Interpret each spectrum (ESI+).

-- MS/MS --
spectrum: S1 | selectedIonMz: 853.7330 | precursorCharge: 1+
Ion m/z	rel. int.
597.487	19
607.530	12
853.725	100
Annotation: Best ion formula, uncertain: C55H97O6+. Another ion of the same compound would help confirm this. Estimated probability 0.58. RT 476 s.
Peaks:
- m/z 853.725 precursor
- m/z 607.530 C38H71O5+
- m/z 597.487 C39H65O4+

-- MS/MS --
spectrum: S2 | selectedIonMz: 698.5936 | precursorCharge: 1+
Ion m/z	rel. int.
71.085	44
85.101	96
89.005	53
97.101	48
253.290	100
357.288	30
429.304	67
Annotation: Best ion formula, uncertain: C48H76NO2+. Estimated probability 0.71. RT 706 s.
Peaks:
- m/z 429.304 C30H39NO+•
- m/z 97.101 C7H13+
- m/z 85.101 C6H13+
- m/z 71.085 C5H11+

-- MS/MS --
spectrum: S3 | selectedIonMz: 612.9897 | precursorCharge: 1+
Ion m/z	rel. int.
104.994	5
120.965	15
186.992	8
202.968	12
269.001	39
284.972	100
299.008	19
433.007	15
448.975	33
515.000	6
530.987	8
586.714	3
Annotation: Likely inorganic or metal-containing ion. Estimated probability 0.80. RT 821 s.

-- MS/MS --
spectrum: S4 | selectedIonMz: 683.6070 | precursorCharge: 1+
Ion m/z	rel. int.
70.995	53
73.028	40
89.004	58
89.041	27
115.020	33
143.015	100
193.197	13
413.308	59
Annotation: Best ion formula, uncertain: C42H83O4S+. Estimated probability 0.80. RT 464 s.
Peaks:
- m/z 413.308 C24H45O3S+
- m/z 115.020 C5H7OS+
- m/z 89.041 C4H9S+
- m/z 73.028 C3H5O2+
- m/z 70.995 C3H3S+

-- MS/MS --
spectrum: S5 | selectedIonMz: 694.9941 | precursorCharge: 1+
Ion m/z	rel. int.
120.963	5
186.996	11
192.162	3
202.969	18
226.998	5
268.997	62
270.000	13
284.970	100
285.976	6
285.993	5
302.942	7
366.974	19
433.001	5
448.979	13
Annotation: Likely inorganic or metal-containing ion. Estimated probability 0.80. RT 826 s.

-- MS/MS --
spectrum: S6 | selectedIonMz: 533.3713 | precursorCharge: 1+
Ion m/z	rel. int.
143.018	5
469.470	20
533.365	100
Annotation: Best ion formula, uncertain: C26H54NaO9+. Another ion of the same compound would help confirm this. RT 794 s.

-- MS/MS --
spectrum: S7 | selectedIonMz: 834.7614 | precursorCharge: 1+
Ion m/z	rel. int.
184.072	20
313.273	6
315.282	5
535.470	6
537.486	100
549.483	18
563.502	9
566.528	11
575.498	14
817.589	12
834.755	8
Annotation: Best ion formula, uncertain: C52H100NO6+. RT 474 s.
Peaks:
- m/z 834.755 precursor
- m/z 563.502 C36H67O4+
- m/z 537.486 C34H65O4+
- m/z 535.470 C34H63O4+
- m/z 313.273 C19H37O3+
- m/z 184.072 C9H12O4+•

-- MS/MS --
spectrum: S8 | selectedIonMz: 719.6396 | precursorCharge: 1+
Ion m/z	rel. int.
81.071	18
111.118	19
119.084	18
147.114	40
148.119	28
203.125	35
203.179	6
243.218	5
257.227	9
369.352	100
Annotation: Best ion formula, uncertain: C49H83O3+. Estimated probability 0.68. RT 483 s.
Ranked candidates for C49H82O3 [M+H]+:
- CCCCCc1oc(CCCCCCCCCCC(=O)OC2CCC3(C)C(=CCC4C3CCC3(C)C(C(C)CCCC(C)C)CCC43)C2)c(C)c1C 11%
- CCCc1oc(CCCCCCCCCCCCC(=O)OC2CCC3(C)C(=CCC4C3CCC3(C)C(C(C)CCCC(C)C)CCC43)C2)c(C)c1C 3%
- something else 86%
Peaks:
- m/z 369.352 C27H45+
- m/z 257.227 C19H29+
- m/z 203.179 C15H23+
- m/z 111.118 C8H15+
- m/z 81.071 C6H9+

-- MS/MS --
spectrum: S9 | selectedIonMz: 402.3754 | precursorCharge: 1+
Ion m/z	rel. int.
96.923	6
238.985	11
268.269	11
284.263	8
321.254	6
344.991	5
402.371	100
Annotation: Best ion formula, uncertain: C27H48NO+. A better scan would help confirm this. RT 820 s.

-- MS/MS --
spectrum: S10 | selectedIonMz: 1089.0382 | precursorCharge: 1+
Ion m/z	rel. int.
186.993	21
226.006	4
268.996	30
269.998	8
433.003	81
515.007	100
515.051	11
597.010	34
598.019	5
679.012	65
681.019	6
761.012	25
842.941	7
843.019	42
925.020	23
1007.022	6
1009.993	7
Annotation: Probably not a sample metabolite as such: salt cluster ion, C26H39O26Na14+. A better scan would help confirm this. Estimated probability 0.89. RT 822 s.

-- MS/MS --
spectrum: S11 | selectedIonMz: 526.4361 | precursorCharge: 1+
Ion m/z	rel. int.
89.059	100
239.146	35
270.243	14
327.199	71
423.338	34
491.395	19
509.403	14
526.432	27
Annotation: Ion C27H60NO8+, likely [M+NH4]+ of C27H56O8; structure open. Likely class: Organooxygen compounds. A better scan would help confirm this. Estimated probability 0.79. RT 668 s.
Peaks:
- m/z 526.432 precursor
- m/z 509.403 C27H57O8+
- m/z 491.395 C27H55O7+
- m/z 327.199 C14H31O8+
- m/z 270.243 C16H32NO2+

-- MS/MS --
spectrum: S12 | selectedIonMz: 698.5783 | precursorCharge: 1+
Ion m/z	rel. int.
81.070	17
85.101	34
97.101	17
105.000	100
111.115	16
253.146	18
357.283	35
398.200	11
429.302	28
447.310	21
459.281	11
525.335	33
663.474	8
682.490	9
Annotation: Low-mass fragments fit 97.101 C7H13+, 85.101 C6H13+, 81.070 C6H9+. RT 655 s.

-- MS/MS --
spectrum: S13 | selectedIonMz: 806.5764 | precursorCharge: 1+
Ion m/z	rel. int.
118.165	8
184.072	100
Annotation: Ion C46H81NO8P+, likely [M+H]+ of C46H80NO8P; structure open. Likely class: Glycerophospholipids. A better scan would help confirm this. Estimated probability 0.84. RT 725 s.
Peaks:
- m/z 184.072 C5H15NO4P+

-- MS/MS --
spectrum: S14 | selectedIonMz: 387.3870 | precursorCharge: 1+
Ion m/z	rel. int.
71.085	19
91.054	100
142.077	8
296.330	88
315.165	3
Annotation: Low-mass fragments fit 91.054 C7H7+, 71.085 C5H11+. RT 676 s.

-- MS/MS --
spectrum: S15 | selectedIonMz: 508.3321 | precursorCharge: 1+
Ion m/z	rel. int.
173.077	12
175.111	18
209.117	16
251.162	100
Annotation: The ion is C28H46NO7+. A better scan would help confirm this. RT 518 s.

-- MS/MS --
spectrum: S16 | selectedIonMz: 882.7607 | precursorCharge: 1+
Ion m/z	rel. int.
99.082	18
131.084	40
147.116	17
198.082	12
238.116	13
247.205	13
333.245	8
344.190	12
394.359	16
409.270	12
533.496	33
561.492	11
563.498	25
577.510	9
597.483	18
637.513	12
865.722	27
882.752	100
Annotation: Best ion formula, uncertain: C56H100NO6+. A better scan would help confirm this. RT 463 s.

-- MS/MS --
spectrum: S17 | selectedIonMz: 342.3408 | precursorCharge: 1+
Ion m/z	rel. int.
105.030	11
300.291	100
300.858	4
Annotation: Best ion formula, uncertain: C21H44NO2+. A better scan would help confirm this. RT 815 s.

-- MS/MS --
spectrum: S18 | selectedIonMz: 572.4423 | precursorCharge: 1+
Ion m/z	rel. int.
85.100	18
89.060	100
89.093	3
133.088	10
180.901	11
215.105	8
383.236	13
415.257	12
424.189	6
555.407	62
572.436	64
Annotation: [M+NH4]+ of C28H58O10; a weak lead is CCCCCCCCCCOCCOCCOCCOCCOCCOCCOCCOCCOCCO or something close to it. Likely class: Organooxygen compounds. Estimated probability 0.60. RT 544 s.
Ranked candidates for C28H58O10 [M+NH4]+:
- CCCCCCCCCCOCCOCCOCCOCCOCCOCCOCCOCCOCCO 60%
- CCCCCCOCCOCCOCCOCCOCCOCCOCCOCCOCCOCCCC 3%
- something else 37%
Peaks:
- m/z 572.436 precursor
- m/z 555.407 C28H59O10+
- m/z 89.060 C4H9O2+

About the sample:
MS platform: 6560 Q-TOF LC/MS
Study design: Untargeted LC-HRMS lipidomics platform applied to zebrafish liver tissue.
Run type: pooled QC
Data set: Lipidomics of zebrafish liver tissues
